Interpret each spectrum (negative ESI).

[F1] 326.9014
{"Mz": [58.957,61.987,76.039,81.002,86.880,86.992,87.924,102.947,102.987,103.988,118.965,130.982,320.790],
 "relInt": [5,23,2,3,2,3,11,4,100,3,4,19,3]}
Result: Reads as inorganic or metal-containing ion. (p = 0.80). It comes off at 70 s. CE 60.

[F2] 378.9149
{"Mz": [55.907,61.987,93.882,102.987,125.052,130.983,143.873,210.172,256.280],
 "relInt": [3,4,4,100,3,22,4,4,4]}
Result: Reads as inorganic or metal-containing ion. (p = 0.80). It comes off at 70 s. CE 60.

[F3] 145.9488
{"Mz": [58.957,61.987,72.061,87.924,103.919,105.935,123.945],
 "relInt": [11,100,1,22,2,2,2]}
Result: Reads as inorganic or metal-containing ion. (p = 0.80). It comes off at 72 s. CE 60.

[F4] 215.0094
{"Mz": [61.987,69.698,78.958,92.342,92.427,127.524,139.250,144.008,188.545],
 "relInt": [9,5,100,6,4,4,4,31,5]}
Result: Reads as inorganic or metal-containing ion. This scan alone may not settle the call. (p = 0.78). It comes off at 72 s. CE 60.

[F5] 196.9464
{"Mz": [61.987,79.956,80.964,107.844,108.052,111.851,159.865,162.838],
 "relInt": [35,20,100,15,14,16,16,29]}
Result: Reads as inorganic or metal-containing ion. (p = 0.65). It comes off at 74 s. CE 60.

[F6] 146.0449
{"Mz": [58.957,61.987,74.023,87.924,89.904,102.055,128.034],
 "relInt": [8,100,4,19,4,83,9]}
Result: Ion formula probably C5H8NO4-. It comes off at 74 s. CE 60.

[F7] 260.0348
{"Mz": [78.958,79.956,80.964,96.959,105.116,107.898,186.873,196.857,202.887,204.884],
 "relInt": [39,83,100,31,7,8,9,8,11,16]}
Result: Reads as inorganic or metal-containing ion. (p = 0.80). It comes off at 76 s. CE 60.

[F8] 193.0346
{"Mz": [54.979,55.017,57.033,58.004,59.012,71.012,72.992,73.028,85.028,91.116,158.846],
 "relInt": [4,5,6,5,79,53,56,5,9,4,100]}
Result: C6H9O7-; most likely C6H10O7 as [M-H]-. No structure assigned. Some main peaks are unassigned, so the spectrum may be mixed. It comes off at 76 s. CE 60.

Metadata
Mass spectrometer: Thermo Q Exactive Orbitrap
This injection: run type: pooled QC; chromatography: Reversed phase; ACQUITY UPLC HSS T3 (100 x 2.1mm, 1.8um); material: Feces; duration: 2 weeks
Title: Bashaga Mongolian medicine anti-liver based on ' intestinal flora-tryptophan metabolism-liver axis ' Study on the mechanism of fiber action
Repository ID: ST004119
